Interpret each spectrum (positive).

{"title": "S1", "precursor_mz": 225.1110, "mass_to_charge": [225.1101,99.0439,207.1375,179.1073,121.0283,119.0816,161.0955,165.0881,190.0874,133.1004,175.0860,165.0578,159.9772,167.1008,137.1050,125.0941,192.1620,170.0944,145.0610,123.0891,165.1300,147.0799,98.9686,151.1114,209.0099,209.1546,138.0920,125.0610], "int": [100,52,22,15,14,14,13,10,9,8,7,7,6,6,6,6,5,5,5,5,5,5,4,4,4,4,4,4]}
Losses from the precursor: CH2O2 + H2O to 161.0955. Small ions: 151.1114 C10H15O+, 133.1004 C10H13+, 119.0816 C4H11N2O2+, 99.0439 C5H7O2+. Observed at 2.5 min.

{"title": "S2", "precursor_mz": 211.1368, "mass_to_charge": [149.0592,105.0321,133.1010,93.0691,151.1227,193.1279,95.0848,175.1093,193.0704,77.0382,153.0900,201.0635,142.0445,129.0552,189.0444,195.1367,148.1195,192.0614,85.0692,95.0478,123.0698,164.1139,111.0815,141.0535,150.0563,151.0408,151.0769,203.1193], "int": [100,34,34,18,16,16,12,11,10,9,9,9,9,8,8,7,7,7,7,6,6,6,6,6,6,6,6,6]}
Unassigned. Observed at 2.5 min.

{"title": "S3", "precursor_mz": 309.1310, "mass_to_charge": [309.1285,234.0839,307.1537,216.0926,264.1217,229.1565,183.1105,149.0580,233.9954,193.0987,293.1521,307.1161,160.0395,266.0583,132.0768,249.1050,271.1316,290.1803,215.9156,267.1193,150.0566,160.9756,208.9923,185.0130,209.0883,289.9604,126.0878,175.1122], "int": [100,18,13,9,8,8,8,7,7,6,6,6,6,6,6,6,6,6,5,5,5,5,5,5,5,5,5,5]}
Tentative composition C14H22NaO6+. A better scan would help confirm this. Observed at 2.5 min.

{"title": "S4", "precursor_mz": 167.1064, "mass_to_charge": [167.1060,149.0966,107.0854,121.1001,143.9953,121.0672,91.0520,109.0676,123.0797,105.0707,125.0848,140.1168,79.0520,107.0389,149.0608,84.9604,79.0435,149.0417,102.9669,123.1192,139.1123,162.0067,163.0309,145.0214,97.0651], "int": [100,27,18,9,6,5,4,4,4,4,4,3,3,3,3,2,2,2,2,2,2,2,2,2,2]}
Likely formula C10H14O2 ([M+H]+, ion C10H15O2+). A better scan would help confirm this. (p = 0.80). Observed at 2.5 min.
Fragment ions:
- 167.1060: C10H15O2+ precursor
- 149.0966: C10H13O+ loss of H2O
- 139.1123: C9H15O+ loss of CO
- 123.0797: C8H11O+ loss of C2H4O
- 121.1001: C9H13+ loss of CH2O2
- 107.0854: C8H11+ loss of C2H4O2
- 97.0651: C6H9O+ loss of C4H6O
Ranked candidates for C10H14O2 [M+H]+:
- Camphorquinone, CC12CCC(C(=O)C1=O)C2(C)C, p=0.32
- Idramantone, O=C1C2CC3CC1CC(O)(C3)C2, p=0.19
- 1,2,5-trimethyl-8-oxabicyclo[3.2.1]oct-6-en-3-one, CC1C(=O)CC2(C)C=CC1(C)O2, p=0.08
- Oxocamphor, CC1(C)C2CCC1(C=O)C(=O)C2, p=0.04
- something else, p=0.37

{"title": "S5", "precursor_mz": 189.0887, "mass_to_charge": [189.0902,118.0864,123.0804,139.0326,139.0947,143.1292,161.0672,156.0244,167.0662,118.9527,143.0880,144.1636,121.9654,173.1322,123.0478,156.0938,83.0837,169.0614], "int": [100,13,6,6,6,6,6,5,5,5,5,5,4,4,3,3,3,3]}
Small ions: 123.0804 C8H11O+, 118.0864 C5H12NO2+. Observed at 2.5 min.

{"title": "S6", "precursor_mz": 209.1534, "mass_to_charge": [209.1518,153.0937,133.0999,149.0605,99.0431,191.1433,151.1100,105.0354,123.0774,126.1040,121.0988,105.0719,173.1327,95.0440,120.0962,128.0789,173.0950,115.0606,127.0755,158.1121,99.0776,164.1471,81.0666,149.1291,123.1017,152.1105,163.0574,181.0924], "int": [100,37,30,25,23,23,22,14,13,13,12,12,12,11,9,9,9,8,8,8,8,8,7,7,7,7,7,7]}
Composition C13H21O2+; not identified further. Observed at 2.5 min.

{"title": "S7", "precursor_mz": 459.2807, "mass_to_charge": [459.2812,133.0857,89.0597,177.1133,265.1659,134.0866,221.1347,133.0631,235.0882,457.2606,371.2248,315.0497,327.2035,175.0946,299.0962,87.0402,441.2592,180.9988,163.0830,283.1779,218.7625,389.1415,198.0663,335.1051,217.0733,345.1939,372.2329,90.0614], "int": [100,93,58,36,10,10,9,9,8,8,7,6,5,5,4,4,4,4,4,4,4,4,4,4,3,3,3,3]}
Likely decaethylene glycol, OCCOCCOCCOCCOCCOCCOCCOCCOCCOCCO (C20H42O11, [M+H]+). Class: Organooxygen compounds. A better scan would help confirm this. (p = 0.74). Observed at 2.5 min.
Fragment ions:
- 459.2812: C20H43O11+ precursor
- 133.0857: C6H13O3+
- 89.0597: C4H9O2+
Ranked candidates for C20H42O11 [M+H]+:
- decaethylene glycol, OCCOCCOCCOCCOCCOCCOCCOCCOCCOCCO, p=0.74
- something else, p=0.26

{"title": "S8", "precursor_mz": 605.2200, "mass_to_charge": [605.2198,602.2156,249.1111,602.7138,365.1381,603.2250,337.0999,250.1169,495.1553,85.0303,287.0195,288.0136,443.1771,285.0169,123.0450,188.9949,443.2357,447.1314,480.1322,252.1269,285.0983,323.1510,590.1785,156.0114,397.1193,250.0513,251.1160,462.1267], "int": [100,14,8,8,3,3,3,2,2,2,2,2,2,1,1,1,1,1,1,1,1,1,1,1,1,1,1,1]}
Composition C28H38NaO13+; not identified further. A better scan would help confirm this. Observed at 2.6 min.

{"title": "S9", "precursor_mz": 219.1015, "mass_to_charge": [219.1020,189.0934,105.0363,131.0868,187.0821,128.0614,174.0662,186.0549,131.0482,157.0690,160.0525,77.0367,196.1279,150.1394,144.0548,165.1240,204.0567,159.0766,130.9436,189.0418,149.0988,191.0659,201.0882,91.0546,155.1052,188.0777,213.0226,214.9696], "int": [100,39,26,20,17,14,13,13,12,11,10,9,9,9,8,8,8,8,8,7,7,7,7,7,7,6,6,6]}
Tentative composition C13H15O3+. Observed at 2.6 min.

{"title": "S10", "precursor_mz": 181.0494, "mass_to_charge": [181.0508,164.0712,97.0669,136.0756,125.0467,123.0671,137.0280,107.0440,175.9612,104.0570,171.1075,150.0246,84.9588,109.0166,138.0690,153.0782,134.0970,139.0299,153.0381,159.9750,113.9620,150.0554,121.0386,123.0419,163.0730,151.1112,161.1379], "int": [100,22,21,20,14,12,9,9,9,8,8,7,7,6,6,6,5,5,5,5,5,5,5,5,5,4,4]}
Not annotated. Observed at 2.6 min.

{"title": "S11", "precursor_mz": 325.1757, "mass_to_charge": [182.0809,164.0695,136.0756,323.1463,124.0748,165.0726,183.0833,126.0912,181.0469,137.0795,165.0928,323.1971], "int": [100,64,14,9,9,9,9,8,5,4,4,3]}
Tentative composition C16H25N2O5+. A better scan would help confirm this. (p = 0.80). Observed at 2.6 min.
Fragment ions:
- 182.0809: C9H12NO3+
- 164.0695: C9H10NO2+
- 136.0756: C8H10NO+
- 126.0912: C7H12NO+
- 124.0748: C7H10NO+

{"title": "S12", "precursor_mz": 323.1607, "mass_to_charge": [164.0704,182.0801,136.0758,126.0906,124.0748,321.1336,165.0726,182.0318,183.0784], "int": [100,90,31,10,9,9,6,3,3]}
Tentative composition C16H23N2O5+. (p = 0.51). Observed at 2.6 min.
Fragment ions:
- 182.0801: C9H12NO3+
- 164.0704: C9H10NO2+
- 136.0758: C8H10NO+
- 126.0906: C7H12NO+
- 124.0748: C7H10NO+

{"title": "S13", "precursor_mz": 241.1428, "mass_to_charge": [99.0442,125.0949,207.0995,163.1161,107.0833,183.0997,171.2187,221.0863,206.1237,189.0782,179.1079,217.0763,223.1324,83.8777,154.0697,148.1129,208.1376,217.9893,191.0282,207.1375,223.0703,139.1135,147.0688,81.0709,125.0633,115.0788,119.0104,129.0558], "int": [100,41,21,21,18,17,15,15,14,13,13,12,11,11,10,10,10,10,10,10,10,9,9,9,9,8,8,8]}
Tentative composition C13H21O4+. A better scan would help confirm this. Observed at 2.6 min.

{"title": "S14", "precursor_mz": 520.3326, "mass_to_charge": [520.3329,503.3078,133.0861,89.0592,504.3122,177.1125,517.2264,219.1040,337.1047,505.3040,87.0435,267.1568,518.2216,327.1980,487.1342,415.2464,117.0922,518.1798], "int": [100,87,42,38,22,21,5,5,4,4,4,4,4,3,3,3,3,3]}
Composition C22H50NO12+; not identified further. A better scan would help confirm this. Observed at 2.6 min.

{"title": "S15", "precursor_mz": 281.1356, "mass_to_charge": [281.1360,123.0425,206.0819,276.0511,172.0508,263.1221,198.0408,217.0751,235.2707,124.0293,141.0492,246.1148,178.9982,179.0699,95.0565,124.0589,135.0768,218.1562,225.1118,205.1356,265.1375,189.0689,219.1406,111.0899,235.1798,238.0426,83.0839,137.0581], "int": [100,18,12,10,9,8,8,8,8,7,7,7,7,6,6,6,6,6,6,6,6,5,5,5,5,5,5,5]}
Losses from the precursor: C6H10O4 to 135.0768. Observed at 2.6 min.

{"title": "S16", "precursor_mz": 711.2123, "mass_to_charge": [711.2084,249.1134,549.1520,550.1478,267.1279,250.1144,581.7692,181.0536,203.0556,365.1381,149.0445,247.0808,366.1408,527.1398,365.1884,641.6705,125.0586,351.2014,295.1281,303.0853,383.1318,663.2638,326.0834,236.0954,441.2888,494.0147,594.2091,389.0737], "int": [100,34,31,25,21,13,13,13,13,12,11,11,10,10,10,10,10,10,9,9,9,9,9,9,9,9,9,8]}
Tentative composition C30H40NaO18+. A better scan would help confirm this. Observed at 2.6 min.

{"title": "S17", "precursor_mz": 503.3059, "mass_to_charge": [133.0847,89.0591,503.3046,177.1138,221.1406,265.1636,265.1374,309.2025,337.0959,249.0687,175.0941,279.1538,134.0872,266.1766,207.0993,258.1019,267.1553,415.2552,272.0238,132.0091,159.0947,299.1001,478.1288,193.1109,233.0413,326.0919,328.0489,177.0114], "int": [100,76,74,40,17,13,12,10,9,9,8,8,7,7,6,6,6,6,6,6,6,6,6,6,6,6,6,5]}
Likely undecaethylene glycol, OCCOCCOCCOCCOCCOCCOCCOCCOCCOCCOCCO (C22H46O12, [M+H]+). (p = 0.85). Observed at 2.6 min.
Fragment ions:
- 503.3046: C22H47O12+ precursor
- 265.1636: C12H25O6+
- 133.0847: C6H13O3+
- 89.0591: C4H9O2+
Ranked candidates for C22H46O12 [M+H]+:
- undecaethylene glycol, OCCOCCOCCOCCOCCOCCOCCOCCOCCOCCOCCO, p=0.85
- something else, p=0.15

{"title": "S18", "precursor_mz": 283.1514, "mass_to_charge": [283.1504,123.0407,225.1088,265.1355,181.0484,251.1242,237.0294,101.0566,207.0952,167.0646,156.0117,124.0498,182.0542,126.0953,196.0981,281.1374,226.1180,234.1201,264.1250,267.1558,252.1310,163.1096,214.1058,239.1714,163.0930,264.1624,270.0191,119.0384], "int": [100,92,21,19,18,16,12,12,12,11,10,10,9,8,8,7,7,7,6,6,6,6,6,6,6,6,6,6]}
Losses from the precursor: CH4O to 251.1242. Small ions: 124.0498 C5H6N3O+. Observed at 2.7 min.

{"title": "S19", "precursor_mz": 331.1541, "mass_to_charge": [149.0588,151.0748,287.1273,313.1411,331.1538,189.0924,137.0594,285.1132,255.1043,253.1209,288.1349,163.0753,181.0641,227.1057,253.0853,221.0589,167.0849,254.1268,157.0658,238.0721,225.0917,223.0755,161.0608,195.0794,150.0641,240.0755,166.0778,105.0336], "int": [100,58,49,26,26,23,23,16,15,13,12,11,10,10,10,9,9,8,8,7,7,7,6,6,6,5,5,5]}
Likely formula C19H22O5 ([M+H]+, ion C19H23O5+). (p = 0.85). Observed at 2.7 min.
Fragment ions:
- 331.1538: C19H23O5+ precursor
- 288.1349: C17H20O4+•
- 287.1273: C17H19O4+ loss of C2H4O
- 253.1209: C17H17O2+ loss of C2H6O3
- 253.0853: C16H13O3+ loss of C3H10O2
- 227.1057: C15H15O2+
- 195.0794: C14H11O+
- 181.0641: C13H9O+
- 167.0849: C13H11+
- 163.0753: C10H11O2+
- 151.0748: C9H11O2+
- 149.0588: C9H9O2+
- 137.0594: C8H9O2+
- 105.0336: C7H5O+

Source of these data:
Source: Homo sapiens
Instrument: maXis
Preparation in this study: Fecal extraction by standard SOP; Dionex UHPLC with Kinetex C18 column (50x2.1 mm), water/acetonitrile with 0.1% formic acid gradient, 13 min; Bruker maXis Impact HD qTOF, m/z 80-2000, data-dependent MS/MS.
Material: feces
Data set: Danone fermentation study
